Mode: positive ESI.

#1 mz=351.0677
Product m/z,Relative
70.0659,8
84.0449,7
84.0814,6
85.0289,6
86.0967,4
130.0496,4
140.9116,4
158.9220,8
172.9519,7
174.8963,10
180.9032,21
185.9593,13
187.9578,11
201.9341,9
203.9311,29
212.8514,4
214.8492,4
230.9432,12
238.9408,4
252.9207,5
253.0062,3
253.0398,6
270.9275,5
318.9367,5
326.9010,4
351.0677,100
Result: Reads as inorganic or metal-containing ion. Estimated probability 0.65. RT = 0.4 min

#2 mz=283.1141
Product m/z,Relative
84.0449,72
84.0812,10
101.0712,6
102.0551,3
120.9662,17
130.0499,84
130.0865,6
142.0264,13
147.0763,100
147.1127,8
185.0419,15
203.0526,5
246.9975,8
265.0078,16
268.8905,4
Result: Fragments with one fitting formula: 147.1127 C6H15N2O2+, 147.0763 C5H11N2O3+, 130.0499 C5H8NO3+, 101.0712 C4H9N2O+, 84.0449 C4H6NO+. Often a marker: 84.0449 (glutamate or glutamine fragment); isomers are possible. Formula candidates: C10H15N6O4+ (score 0.20, explains 80%). RT = 0.4 min

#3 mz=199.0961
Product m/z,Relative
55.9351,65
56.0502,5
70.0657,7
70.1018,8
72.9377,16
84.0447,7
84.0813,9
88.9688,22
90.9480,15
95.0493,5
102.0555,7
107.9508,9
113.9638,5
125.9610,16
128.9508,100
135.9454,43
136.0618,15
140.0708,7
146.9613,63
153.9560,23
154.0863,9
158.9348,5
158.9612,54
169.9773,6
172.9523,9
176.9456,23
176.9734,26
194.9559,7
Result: Tentative composition C10H15O4+. This spectrum alone may not be enough to confirm it. Much of the strong signal is not assigned to this ion. RT = 0.7 min

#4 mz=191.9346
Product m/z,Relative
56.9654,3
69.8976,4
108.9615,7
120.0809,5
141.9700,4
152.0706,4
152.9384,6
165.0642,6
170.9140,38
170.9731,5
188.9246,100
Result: Reads as inorganic or metal-containing ion. Estimated probability 0.80. RT = 0.9 min

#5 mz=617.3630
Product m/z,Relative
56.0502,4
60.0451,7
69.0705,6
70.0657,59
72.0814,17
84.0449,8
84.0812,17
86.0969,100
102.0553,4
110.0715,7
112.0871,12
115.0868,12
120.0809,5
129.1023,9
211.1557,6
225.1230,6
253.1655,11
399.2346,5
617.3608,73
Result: C26H49N8O9+; most likely C26H48N8O9 as [M+H]+. No structure assigned. Estimated probability 0.76. RT = 2.3 min.
Peak assignments: 617.3608 = C26H49N8O9+ precursor | 225.1230 = C11H17N2O3+ | 211.1557 = C10H19N4O+ | 129.1023 = C6H13N2O+ | 120.0809 = C8H10N+ | 115.0868 = C5H11N2O+ | 112.0871 = C5H10N3+ | 110.0715 = C5H8N3+ | 102.0553 = C4H8NO2+ | 86.0969 = C5H12N+ | 84.0812 = C5H10N+ | 84.0449 = C4H6NO+ | 72.0814 = C4H10N+ | 70.0657 = C4H8N+ | 69.0705 = C5H9+ | 60.0451 = C2H6NO+

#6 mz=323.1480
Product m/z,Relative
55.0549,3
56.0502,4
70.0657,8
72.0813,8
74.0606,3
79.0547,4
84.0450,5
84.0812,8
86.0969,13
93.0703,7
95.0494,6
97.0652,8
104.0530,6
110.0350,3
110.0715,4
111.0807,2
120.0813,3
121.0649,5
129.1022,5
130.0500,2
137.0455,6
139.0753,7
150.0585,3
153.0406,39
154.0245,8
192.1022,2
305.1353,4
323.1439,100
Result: Fragments with one fitting formula: 130.0500 C5H8NO3+, 120.0813 C8H10N+, 111.0807 C7H11O+, 110.0715 C5H8N3+, 110.0350 C4H4N3O+, 97.0652 C6H9O+, 95.0494 C6H7O+, 93.0703 C7H9+, 86.0969 C5H12N+, 84.0812 C5H10N+, 84.0450 C4H6NO+, 79.0547 C6H7+, 74.0606 C3H8NO+, 72.0813 C4H10N+, 70.0657 C4H8N+, 56.0502 C3H6N+, 55.0549 C4H7+. Often a marker: 86.0969 (leucine or isoleucine immonium), 84.0812 (lysine or pipecolate immonium), 70.0657 (proline immonium); isomers are possible. RT = 2.3 min

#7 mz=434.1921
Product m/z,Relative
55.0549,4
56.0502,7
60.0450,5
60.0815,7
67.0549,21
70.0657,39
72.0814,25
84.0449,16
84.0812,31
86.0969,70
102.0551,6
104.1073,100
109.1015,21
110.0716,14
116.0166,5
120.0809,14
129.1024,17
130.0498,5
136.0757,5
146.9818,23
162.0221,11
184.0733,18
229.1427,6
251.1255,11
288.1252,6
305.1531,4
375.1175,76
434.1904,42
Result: Tentatively the lipid LPC 9:1;O (C17H34NO8P, [M+Na]+). Estimated probability 0.91. RT = 2.3 min.
Peak assignments: 434.1904 = C17H34NNaO8P+ precursor | 375.1175 = C14H25NaO8P+ (C3H9N lost) | 305.1531 = C14H26O5P+ | 251.1255 = C12H20NaO4+ | 229.1427 = C10H22NaO4+ | 146.9818 = C2H5NaO4P+ | 136.0757 = C8H10NO+ | 130.0498 = C5H8NO3+ | 120.0809 = C8H10N+ | 109.1015 = C8H13+ | 104.1073 = C5H14NO+ | 102.0551 = C4H8NO2+ | 86.0969 = C5H12N+ | 84.0812 = C5H10N+ | 84.0449 = C4H6NO+ | 72.0814 = C4H10N+ | 70.0657 = C4H8N+ | 67.0549 = C5H7+ | 60.0815 = C3H10N+ | 60.0450 = C2H6NO+ | 56.0502 = C3H6N+ | 55.0549 = C4H7+

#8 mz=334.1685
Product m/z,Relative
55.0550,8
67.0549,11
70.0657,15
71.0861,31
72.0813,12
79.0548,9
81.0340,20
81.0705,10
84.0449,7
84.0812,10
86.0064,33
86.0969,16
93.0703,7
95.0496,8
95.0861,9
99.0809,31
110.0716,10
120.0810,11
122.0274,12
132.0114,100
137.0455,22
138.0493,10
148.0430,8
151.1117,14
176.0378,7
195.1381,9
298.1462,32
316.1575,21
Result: C15H28NO5S+; most likely C15H27NO5S as [M+H]+. No structure assigned. A better scan would help confirm this. Estimated probability 0.73. RT = 2.3 min.
Peak assignments: 316.1575 = C15H26NO4S+ (H2O lost) | 195.1381 = C12H19O2+ | 176.0378 = C6H10NO3S+ | 151.1117 = C10H15O+ | 148.0430 = C5H10NO2S+ | 137.0455 = C4H9O5+ | 132.0114 = C4H6NO2S+ | 122.0274 = C3H8NO2S+ | 120.0810 = C8H10N+ | 99.0809 = C6H11O+ | 95.0861 = C7H11+ | 95.0496 = C6H7O+ | 93.0703 = C7H9+ | 86.0969 = C5H12N+ | 86.0064 = C3H4NS+ | 84.0812 = C5H10N+ | 84.0449 = C4H6NO+ | 81.0705 = C6H9+ | 81.0340 = C5H5O+ | 79.0548 = C6H7+ | 72.0813 = C4H10N+ | 71.0861 = C5H11+ | 70.0657 = C4H8N+ | 67.0549 = C5H7+ | 55.0550 = C4H7+
Candidates for C15H27NO5S [M+H]+, with the chance of each: O=C(O)CCCCCCCCCCC(=O)NC(CS)C(=O)O (in silico) 0.10 | not listed 0.90

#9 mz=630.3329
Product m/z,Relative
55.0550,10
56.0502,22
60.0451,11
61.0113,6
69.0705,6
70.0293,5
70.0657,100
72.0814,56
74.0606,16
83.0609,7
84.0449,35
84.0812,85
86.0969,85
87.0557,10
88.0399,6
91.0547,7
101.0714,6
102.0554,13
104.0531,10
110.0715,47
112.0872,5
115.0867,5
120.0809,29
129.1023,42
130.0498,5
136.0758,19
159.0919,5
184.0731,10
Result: Fragments with one fitting formula: 159.0919 C10H11N2+, 130.0498 C5H8NO3+, 120.0809 C8H10N+, 115.0867 C5H11N2O+, 110.0715 C5H8N3+, 102.0554 C4H8NO2+, 101.0714 C4H9N2O+, 91.0547 C7H7+, 88.0399 C3H6NO2+, 87.0557 C3H7N2O+, 86.0969 C5H12N+, 84.0812 C5H10N+, 84.0449 C4H6NO+, 83.0609 C4H7N2+, 74.0606 C3H8NO+, 72.0814 C4H10N+, 70.0657 C4H8N+, 69.0705 C5H9+, 60.0451 C2H6NO+, 56.0502 C3H6N+, 55.0550 C4H7+. Often a marker: 120.0809 (phenylalanine immonium), 110.0715 (histidine immonium), 84.0812 (lysine or pipecolate immonium); isomers are possible. RT = 2.3 min

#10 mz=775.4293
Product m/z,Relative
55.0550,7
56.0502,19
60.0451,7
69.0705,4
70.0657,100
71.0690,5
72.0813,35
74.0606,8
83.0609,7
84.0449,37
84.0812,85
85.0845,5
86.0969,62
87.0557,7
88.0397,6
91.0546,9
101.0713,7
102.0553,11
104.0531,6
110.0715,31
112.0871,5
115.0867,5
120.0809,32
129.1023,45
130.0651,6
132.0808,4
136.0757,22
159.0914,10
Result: Tentative composition C32H59N10O12+. This ion alone may not settle the call. Estimated probability 0.53. RT = 2.4 min.
Peak assignments: 159.0914 = C10H11N2+ | 136.0757 = C8H10NO+ | 132.0808 = C9H10N+ | 130.0651 = C9H8N+ | 129.1023 = C6H13N2O+ | 120.0809 = C8H10N+ | 115.0867 = C5H11N2O+ | 112.0871 = C5H10N3+ | 110.0715 = C5H8N3+ | 102.0553 = C4H8NO2+ | 101.0713 = C4H9N2O+ | 91.0546 = C7H7+ | 88.0397 = C3H6NO2+ | 87.0557 = C3H7N2O+ | 86.0969 = C5H12N+ | 84.0812 = C5H10N+ | 84.0449 = C4H6NO+ | 83.0609 = C4H7N2+ | 74.0606 = C3H8NO+ | 72.0813 = C4H10N+ | 70.0657 = C4H8N+ | 69.0705 = C5H9+ | 60.0451 = C2H6NO+ | 56.0502 = C3H6N+ | 55.0550 = C4H7+

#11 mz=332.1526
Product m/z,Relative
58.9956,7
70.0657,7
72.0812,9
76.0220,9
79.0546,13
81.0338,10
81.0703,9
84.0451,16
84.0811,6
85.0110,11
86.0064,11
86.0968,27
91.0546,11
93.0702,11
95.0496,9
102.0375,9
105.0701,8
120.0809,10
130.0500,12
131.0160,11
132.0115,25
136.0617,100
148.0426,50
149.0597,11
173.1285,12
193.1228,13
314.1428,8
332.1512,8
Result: Tentative composition C15H26NO5S+. A better scan would help confirm this. Estimated probability 0.76. RT = 2.4 min.
Peak assignments: 332.1512 = C15H26NO5S+ precursor | 314.1428 = C15H24NO4S+ (H2O lost) | 193.1228 = C12H17O2+ | 149.0597 = C9H9O2+ | 148.0426 = C5H10NO2S+ | 136.0617 = C4H10NO4+ | 132.0115 = C4H6NO2S+ | 131.0160 = C5H7O2S+ | 130.0500 = C5H8NO3+ | 120.0809 = C8H10N+ | 105.0701 = C8H9+ | 102.0375 = C4H8NS+ | 95.0496 = C6H7O+ | 93.0702 = C7H9+ | 91.0546 = C7H7+ | 86.0968 = C5H12N+ | 86.0064 = C3H4NS+ | 85.0110 = C4H5S+ | 84.0811 = C5H10N+ | 84.0451 = C4H6NO+ | 81.0703 = C6H9+ | 81.0338 = C5H5O+ | 79.0546 = C6H7+ | 76.0220 = C2H6NS+ | 72.0812 = C4H10N+ | 70.0657 = C4H8N+ | 58.9956 = C2H3S+

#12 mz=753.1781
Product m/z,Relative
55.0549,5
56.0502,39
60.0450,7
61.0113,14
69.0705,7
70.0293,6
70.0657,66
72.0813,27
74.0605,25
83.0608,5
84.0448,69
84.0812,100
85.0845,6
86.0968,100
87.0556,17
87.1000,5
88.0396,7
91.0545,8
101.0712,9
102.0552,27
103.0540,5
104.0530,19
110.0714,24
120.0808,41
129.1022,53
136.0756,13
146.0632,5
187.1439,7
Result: Fragments with one fitting formula: 120.0808 C8H10N+, 110.0714 C5H8N3+, 103.0540 C8H7+, 102.0552 C4H8NO2+, 101.0712 C4H9N2O+, 91.0545 C7H7+, 88.0396 C3H6NO2+, 87.0556 C3H7N2O+, 86.0968 C5H12N+, 84.0812 C5H10N+, 84.0448 C4H6NO+, 83.0608 C4H7N2+, 74.0605 C3H8NO+, 72.0813 C4H10N+, 70.0657 C4H8N+, 70.0293 C3H4NO+, 69.0705 C5H9+, 60.0450 C2H6NO+, 56.0502 C3H6N+. Often a marker: 120.0808 (phenylalanine immonium), 110.0714 (histidine immonium), 86.0968 (leucine or isoleucine immonium); isomers are possible. RT = 2.4 min

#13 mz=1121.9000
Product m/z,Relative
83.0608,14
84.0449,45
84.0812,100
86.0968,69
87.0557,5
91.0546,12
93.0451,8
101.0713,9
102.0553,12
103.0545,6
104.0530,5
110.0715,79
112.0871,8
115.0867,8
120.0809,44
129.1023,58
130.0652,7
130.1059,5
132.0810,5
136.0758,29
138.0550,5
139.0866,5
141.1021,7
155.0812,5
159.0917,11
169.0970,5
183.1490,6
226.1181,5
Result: Fragments with one fitting formula: 159.0917 C10H11N2+, 132.0810 C9H10N+, 130.0652 C9H8N+, 120.0809 C8H10N+, 115.0867 C5H11N2O+, 112.0871 C5H10N3+, 110.0715 C5H8N3+, 103.0545 C8H7+, 102.0553 C4H8NO2+, 101.0713 C4H9N2O+, 93.0451 C5H5N2+, 91.0546 C7H7+, 87.0557 C3H7N2O+, 86.0968 C5H12N+, 84.0812 C5H10N+, 84.0449 C4H6NO+, 83.0608 C4H7N2+. Often a marker: 120.0809 (phenylalanine immonium), 110.0715 (histidine immonium), 86.0968 (leucine or isoleucine immonium); isomers are possible. RT = 2.4 min

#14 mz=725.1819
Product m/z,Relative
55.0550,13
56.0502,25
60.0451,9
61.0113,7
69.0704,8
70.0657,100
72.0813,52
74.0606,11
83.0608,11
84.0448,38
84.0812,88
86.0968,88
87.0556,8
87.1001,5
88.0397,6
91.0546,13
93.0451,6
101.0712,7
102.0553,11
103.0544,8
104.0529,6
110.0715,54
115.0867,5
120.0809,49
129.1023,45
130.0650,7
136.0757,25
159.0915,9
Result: Fragments with one fitting formula: 159.0915 C10H11N2+, 130.0650 C9H8N+, 120.0809 C8H10N+, 115.0867 C5H11N2O+, 110.0715 C5H8N3+, 103.0544 C8H7+, 102.0553 C4H8NO2+, 101.0712 C4H9N2O+, 93.0451 C5H5N2+, 91.0546 C7H7+, 88.0397 C3H6NO2+, 87.0556 C3H7N2O+, 86.0968 C5H12N+, 84.0812 C5H10N+, 84.0448 C4H6NO+, 83.0608 C4H7N2+, 74.0606 C3H8NO+, 72.0813 C4H10N+, 70.0657 C4H8N+, 69.0704 C5H9+, 60.0451 C2H6NO+, 56.0502 C3H6N+, 55.0550 C4H7+. Often a marker: 120.0809 (phenylalanine immonium), 110.0715 (histidine immonium), 86.0968 (leucine or isoleucine immonium); isomers are possible. Formula candidates: C22H37N4O23+ (score 0.50, explains 100%); C34H33N2O16+ (score 0.10, explains 93%). RT = 2.5 min

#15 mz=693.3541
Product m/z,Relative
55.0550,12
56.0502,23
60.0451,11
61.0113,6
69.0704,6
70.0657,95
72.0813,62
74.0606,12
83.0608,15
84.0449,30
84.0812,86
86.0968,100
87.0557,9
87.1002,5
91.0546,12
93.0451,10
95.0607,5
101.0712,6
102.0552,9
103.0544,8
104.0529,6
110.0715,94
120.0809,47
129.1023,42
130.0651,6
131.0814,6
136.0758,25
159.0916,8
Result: Fragments with one fitting formula: 159.0916 C10H11N2+, 131.0814 C5H11N2O2+, 130.0651 C9H8N+, 120.0809 C8H10N+, 110.0715 C5H8N3+, 103.0544 C8H7+, 102.0552 C4H8NO2+, 101.0712 C4H9N2O+, 95.0607 C5H7N2+, 93.0451 C5H5N2+, 91.0546 C7H7+, 87.0557 C3H7N2O+, 86.0968 C5H12N+, 84.0812 C5H10N+, 84.0449 C4H6NO+, 83.0608 C4H7N2+, 74.0606 C3H8NO+, 72.0813 C4H10N+, 70.0657 C4H8N+, 69.0704 C5H9+, 60.0451 C2H6NO+, 56.0502 C3H6N+, 55.0550 C4H7+. Often a marker: 120.0809 (phenylalanine immonium), 110.0715 (histidine immonium), 86.0968 (leucine or isoleucine immonium); isomers are possible. RT = 2.5 min

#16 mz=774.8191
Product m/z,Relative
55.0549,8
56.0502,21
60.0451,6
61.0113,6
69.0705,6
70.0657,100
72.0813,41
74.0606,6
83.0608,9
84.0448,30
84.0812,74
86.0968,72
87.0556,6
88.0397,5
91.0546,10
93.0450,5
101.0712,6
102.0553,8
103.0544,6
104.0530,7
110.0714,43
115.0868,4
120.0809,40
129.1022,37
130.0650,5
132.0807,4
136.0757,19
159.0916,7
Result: Fragments with one fitting formula: 159.0916 C10H11N2+, 130.0650 C9H8N+, 120.0809 C8H10N+, 110.0714 C5H8N3+, 103.0544 C8H7+, 102.0553 C4H8NO2+, 101.0712 C4H9N2O+, 91.0546 C7H7+, 87.0556 C3H7N2O+, 86.0968 C5H12N+, 84.0812 C5H10N+, 84.0448 C4H6NO+, 83.0608 C4H7N2+, 74.0606 C3H8NO+, 72.0813 C4H10N+, 70.0657 C4H8N+, 69.0705 C5H9+, 60.0451 C2H6NO+, 56.0502 C3H6N+, 55.0549 C4H7+. Often a marker: 120.0809 (phenylalanine immonium), 110.0714 (histidine immonium), 86.0968 (leucine or isoleucine immonium); isomers are possible. RT = 2.5 min

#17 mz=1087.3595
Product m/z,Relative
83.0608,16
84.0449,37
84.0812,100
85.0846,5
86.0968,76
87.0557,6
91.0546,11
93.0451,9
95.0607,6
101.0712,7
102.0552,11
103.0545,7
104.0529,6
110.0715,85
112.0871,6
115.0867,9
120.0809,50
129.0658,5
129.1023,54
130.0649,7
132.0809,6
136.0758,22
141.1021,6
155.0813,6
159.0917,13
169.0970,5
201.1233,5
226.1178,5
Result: Fragments with one fitting formula: 159.0917 C10H11N2+, 132.0809 C9H10N+, 130.0649 C9H8N+, 120.0809 C8H10N+, 115.0867 C5H11N2O+, 112.0871 C5H10N3+, 110.0715 C5H8N3+, 103.0545 C8H7+, 102.0552 C4H8NO2+, 101.0712 C4H9N2O+, 95.0607 C5H7N2+, 93.0451 C5H5N2+, 91.0546 C7H7+, 87.0557 C3H7N2O+, 86.0968 C5H12N+, 84.0812 C5H10N+, 84.0449 C4H6NO+, 83.0608 C4H7N2+. Often a marker: 120.0809 (phenylalanine immonium), 110.0715 (histidine immonium), 86.0968 (leucine or isoleucine immonium); isomers are possible. RT = 2.5 min

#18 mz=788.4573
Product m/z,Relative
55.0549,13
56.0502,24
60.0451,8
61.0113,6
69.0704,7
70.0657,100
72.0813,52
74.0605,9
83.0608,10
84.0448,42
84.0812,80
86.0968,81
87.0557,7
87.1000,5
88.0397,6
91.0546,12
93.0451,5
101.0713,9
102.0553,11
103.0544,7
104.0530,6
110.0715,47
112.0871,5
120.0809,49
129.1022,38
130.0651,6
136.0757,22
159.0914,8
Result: Fragments with one fitting formula: 159.0914 C10H11N2+, 130.0651 C9H8N+, 120.0809 C8H10N+, 110.0715 C5H8N3+, 103.0544 C8H7+, 102.0553 C4H8NO2+, 101.0713 C4H9N2O+, 91.0546 C7H7+, 88.0397 C3H6NO2+, 87.0557 C3H7N2O+, 86.0968 C5H12N+, 84.0812 C5H10N+, 84.0448 C4H6NO+, 83.0608 C4H7N2+, 74.0605 C3H8NO+, 72.0813 C4H10N+, 70.0657 C4H8N+, 69.0704 C5H9+, 60.0451 C2H6NO+, 56.0502 C3H6N+, 55.0549 C4H7+. Often a marker: 120.0809 (phenylalanine immonium), 110.0715 (histidine immonium), 86.0968 (leucine or isoleucine immonium); isomers are possible. RT = 2.5 min

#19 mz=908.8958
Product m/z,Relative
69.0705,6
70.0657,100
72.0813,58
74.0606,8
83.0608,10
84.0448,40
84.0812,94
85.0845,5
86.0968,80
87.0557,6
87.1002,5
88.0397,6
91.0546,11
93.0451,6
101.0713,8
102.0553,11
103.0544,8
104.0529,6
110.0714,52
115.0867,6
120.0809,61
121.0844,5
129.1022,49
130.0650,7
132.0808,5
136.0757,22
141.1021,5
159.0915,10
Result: Fragments with one fitting formula: 159.0915 C10H11N2+, 132.0808 C9H10N+, 130.0650 C9H8N+, 120.0809 C8H10N+, 115.0867 C5H11N2O+, 110.0714 C5H8N3+, 103.0544 C8H7+, 102.0553 C4H8NO2+, 101.0713 C4H9N2O+, 93.0451 C5H5N2+, 91.0546 C7H7+, 88.0397 C3H6NO2+, 87.0557 C3H7N2O+, 86.0968 C5H12N+, 84.0812 C5H10N+, 84.0448 C4H6NO+, 83.0608 C4H7N2+, 74.0606 C3H8NO+, 72.0813 C4H10N+, 70.0657 C4H8N+, 69.0705 C5H9+. Often a marker: 120.0809 (phenylalanine immonium), 110.0714 (histidine immonium), 86.0968 (leucine or isoleucine immonium); isomers are possible. RT = 2.5 min

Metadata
Source: Golden Syrian hamster
MS platform: Q Exactive Plus
Health: infected with Leishmania donovani
Method: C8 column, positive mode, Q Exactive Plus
Material: liver
Treatment: no antibiotics
Data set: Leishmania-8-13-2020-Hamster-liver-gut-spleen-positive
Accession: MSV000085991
